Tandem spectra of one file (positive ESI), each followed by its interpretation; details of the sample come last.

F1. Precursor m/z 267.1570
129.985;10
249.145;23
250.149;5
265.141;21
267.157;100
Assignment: Ion formula probably C13H24NaO4+. Elutes at 12.0 min.

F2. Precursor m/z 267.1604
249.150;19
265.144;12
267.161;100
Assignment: C15H23O4+; most likely C15H22O4 as [M+H]+. No structure assigned. Elutes at 9.4 min.
Peak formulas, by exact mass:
267.161 C15H23O4+ precursor
249.150 C15H21O3+

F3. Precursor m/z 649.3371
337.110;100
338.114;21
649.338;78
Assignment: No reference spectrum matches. Candidate ion formulas, none certain: C38H49O9+ 0.11. Elutes at 9.2 min.

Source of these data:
Source: Homo sapiens
Acquired on: impact
Material: feces
Clinical group: healthy
Method: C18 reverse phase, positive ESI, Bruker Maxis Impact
Extract: methanol-water (1:1)
Project: SEED Grants - - Fecal
Accession: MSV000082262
